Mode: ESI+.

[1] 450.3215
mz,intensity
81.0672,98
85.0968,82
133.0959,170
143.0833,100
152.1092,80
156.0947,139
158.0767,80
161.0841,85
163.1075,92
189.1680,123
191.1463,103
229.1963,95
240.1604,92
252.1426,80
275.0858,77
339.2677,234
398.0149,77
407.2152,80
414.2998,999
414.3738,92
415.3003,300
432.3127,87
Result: [M+H]+ of C26H43NO5; probably Glycohyodeoxycholic acid, CC(CCC(=O)NCC(=O)O)C1CCC2C3CC(O)C4CC(O)CCC4(C)C3CCC12C or a near isomer. Class: Steroids and steroid derivatives. Eluted at 194 s.
Assigned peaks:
  339.2677: C24H35O+
  414.2998: C26H40NO3+ (2 H2O lost)
Candidates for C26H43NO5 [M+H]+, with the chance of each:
  glycodeoxycholic acid, CC(CCC(=O)NCC(=O)O)C1CCC2C3CCC4CC(O)CCC4(C)C3CC(O)C12C, p=0.30
  Glycohyodeoxycholic acid, CC(CCC(=O)NCC(=O)O)C1CCC2C3CC(O)C4CC(O)CCC4(C)C3CCC12C, p=0.05
  something else, p=0.65

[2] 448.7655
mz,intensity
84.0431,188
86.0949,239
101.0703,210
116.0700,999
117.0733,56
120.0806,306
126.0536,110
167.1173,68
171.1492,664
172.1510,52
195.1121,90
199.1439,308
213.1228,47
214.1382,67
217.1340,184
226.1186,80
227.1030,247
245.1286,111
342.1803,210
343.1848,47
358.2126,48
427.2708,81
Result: Small ions: 171.1492 C9H19N2O+, 120.0806 C8H10N+, 116.0700 C5H10NO2+, 101.0703 C4H9N2O+, 86.0949 C5H12N+. Eluted at 165 s.

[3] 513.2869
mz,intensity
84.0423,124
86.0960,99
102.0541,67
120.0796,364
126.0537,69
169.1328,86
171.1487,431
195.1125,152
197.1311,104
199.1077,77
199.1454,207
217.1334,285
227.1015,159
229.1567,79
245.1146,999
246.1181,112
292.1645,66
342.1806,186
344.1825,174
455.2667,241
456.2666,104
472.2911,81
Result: Small ions: 102.0541 C4H8NO2+, 86.0960 C5H12N+. Eluted at 165 s.

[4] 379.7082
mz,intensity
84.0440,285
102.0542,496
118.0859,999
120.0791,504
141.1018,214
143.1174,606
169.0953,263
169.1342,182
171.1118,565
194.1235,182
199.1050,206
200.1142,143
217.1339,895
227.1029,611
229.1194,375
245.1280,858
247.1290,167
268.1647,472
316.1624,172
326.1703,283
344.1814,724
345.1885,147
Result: Small ions: 118.0859 C5H12NO2+, 102.0542 C4H8NO2+, 84.0440 C4H6NO+. Eluted at 160 s.

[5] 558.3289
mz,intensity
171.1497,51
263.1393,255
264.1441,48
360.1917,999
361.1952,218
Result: [M+H]+ of C29H43N5O6; probably CC(C)C(N)C(=O)NC(C(=O)N1CCCC1C(=O)N1CCCC1C(=O)NC(Cc1ccccc1)C(=O)O)C(C)C or a near isomer. Class: Polypeptides. Eluted at 159 s.
Assigned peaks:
  263.1393: C14H19N2O3+
  360.1917: C19H26N3O4+
Candidates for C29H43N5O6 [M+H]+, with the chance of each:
  CC(C)C(N)C(=O)NC(C(=O)N1CCCC1C(=O)N1CCCC1C(=O)NC(Cc1ccccc1)C(=O)O)C(C)C, p=0.78
  something else, p=0.22

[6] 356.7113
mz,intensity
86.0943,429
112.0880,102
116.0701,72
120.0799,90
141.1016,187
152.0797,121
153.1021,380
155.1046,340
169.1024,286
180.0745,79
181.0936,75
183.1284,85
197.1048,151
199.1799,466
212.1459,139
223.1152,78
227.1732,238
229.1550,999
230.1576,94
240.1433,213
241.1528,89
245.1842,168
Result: Small ions: 153.1021 C8H13N2O+, 120.0799 C8H10N+, 116.0701 C5H10NO2+. Eluted at 158 s.

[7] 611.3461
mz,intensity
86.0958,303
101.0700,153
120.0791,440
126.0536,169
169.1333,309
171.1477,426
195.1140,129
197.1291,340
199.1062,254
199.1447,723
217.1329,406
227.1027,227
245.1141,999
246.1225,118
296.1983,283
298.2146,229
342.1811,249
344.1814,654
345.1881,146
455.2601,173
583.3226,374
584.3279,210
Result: Small ions: 101.0700 C4H9N2O+, 86.0958 C5H12N+. Eluted at 170 s.

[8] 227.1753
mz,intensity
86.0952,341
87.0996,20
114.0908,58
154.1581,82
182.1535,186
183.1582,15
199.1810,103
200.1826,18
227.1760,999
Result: [M+H]+ of C12H22N2O2; a weak lead is Cyclo(L-leucyl-leucyl), CC(C)CC1NC(=O)C(CC(C)C)NC1=O or something close to it. Class: Carboxylic acids and derivatives. Eluted at 169 s.
Assigned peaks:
  86.0952: C5H12N+
  114.0908: C6H12NO+
  154.1581: C10H20N+ (C2H3NO2 lost)
  182.1535: C11H20NO+ (CH3NO lost)
  227.1760: C12H23N2O2+ precursor
Candidates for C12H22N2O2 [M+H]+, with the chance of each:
  Cyclo(L-leucyl-leucyl), CC(C)CC1NC(=O)C(CC(C)C)NC1=O, p=0.51
  Cyclo-(Leu-Ile), CCC(C)C1N=C(O)C(CC(C)C)N=C1O, p=0.04
  something else, p=0.45

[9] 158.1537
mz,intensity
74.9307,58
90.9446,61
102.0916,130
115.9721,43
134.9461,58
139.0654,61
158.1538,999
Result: C9H20NO+; most likely C9H19NO as [M+H]+. No structure assigned. Eluted at 201 s.

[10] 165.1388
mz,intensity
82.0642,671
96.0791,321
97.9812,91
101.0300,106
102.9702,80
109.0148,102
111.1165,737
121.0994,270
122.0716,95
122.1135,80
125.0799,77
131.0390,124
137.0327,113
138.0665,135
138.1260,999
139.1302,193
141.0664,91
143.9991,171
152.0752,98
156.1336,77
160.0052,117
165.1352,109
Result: C10H17N2+; most likely C10H16N2 as [M+H]+. No structure assigned. This scan alone may not settle the call. Eluted at 196 s.
Assigned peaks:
  82.0642: C5H8N+ (C5H9N lost)
  96.0791: C6H10N+ (C4H7N lost)
  111.1165: C8H15+ (C2H2N2 lost)
  121.0994: C9H13+ (CH4N2 lost)
  138.1260: C9H16N+ (HCN lost)

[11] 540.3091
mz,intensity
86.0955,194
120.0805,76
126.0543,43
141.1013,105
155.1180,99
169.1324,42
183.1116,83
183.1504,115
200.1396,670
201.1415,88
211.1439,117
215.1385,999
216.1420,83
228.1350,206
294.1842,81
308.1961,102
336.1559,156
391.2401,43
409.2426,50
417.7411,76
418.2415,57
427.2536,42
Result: Small ions: 155.1180 C8H15N2O+, 120.0805 C8H10N+, 86.0955 C5H12N+. Eluted at 156 s.

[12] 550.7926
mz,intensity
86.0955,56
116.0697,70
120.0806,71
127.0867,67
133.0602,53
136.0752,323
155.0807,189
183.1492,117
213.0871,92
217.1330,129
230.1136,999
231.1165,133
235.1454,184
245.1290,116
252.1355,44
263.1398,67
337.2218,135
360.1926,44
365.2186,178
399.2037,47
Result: Small ions: 127.0867 C6H11N2O+, 120.0806 C8H10N+, 116.0697 C5H10NO2+, 86.0955 C5H12N+. Eluted at 163 s.

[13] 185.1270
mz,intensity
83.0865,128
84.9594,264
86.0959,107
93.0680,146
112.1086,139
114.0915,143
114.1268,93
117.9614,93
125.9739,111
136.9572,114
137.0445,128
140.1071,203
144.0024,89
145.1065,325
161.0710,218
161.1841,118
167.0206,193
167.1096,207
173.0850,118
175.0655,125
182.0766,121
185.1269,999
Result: Tentative composition C9H17N2O2+. This scan alone may not settle the call. Some main peaks are unassigned, so the spectrum may be mixed. Eluted at 202 s.

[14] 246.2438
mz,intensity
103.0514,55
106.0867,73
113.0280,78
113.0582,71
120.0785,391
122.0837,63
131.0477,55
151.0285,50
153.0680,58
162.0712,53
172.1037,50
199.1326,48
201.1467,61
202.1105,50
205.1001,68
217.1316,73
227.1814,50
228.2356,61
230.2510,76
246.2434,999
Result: Tentative composition C14H32NO2+. This scan alone may not settle the call. Eluted at 182 s.

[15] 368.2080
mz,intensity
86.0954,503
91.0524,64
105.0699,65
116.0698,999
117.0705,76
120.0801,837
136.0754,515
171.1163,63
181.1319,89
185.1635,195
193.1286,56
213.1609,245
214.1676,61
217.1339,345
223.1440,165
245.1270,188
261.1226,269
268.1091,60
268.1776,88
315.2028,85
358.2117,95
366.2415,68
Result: Small ions: 171.1163 C13H15+, 120.0801 C8H10N+, 116.0698 C5H10NO2+, 105.0699 C8H9+, 86.0954 C5H12N+. Eluted at 166 s.

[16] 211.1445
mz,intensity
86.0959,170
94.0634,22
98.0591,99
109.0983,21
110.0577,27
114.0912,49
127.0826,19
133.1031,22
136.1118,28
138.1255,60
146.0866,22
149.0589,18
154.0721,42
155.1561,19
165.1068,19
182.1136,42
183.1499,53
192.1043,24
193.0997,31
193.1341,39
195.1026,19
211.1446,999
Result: [M+H]+ of C11H18N2O2; a weak lead is Cyclo(proline-leucine), CC(C)CC1NC(=O)C2CCCN2C1=O or something close to it. Eluted at 187 s.

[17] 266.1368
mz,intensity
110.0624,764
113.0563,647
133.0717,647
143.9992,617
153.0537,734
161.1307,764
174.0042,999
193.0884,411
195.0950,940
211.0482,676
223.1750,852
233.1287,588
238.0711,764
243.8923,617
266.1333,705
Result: Ion formula C12H21NNaO4+; adduct and structure open. Another ion of the same compound would help confirm this. Eluted at 204 s.

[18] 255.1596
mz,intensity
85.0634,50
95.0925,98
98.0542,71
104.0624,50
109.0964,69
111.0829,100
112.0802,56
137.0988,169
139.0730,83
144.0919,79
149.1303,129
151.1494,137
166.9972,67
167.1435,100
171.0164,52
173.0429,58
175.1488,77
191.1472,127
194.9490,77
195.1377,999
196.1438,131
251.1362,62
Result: Tentative composition C14H23O4+. Eluted at 203 s.
Assigned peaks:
  85.0634: C5H9O+
  195.1377: C12H19O2+ (C2H4O2 lost)

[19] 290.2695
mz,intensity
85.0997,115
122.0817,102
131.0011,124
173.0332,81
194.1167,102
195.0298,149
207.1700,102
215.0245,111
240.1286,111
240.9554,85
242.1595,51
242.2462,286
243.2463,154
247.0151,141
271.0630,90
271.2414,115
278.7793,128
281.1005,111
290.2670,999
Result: Tentative composition C16H36NO3+. Eluted at 206 s.

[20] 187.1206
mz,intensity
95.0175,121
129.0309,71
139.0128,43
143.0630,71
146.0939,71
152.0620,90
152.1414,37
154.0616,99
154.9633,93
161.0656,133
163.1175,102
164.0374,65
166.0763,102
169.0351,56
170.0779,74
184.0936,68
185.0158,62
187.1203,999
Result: Tentative composition C10H16N2Na+. Another ion of the same compound would help confirm this. Eluted at 196 s.

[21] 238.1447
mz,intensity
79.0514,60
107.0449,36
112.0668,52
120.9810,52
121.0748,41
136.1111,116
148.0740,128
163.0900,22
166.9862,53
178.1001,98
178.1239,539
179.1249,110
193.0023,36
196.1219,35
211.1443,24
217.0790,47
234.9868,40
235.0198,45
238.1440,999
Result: Ion formula C13H20NO3+; adduct and structure open. This scan alone may not settle the call. Eluted at 206 s.

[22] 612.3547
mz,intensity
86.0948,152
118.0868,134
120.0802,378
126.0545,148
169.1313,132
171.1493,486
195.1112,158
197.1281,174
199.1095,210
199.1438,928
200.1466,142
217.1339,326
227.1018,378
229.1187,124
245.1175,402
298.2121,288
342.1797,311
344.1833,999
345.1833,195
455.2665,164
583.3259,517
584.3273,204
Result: Small ions: 171.1493 C9H19N2O+, 120.0802 C8H10N+, 118.0868 C5H12NO2+, 86.0948 C5H12N+. Eluted at 171 s.

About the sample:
Source given for the study: Homo sapiens
Acquired on: maXis
Sample: medium: reinforced clostridial medium; strain: Bacteroides sp. 4 1 36; material: culture supernatant; extract: SPE, 100% methanol elution; setting: anaerobic; method: C18 reverse phase, positive ESI, maXis Impact HD
Title: HMP cultures full set
MassIVE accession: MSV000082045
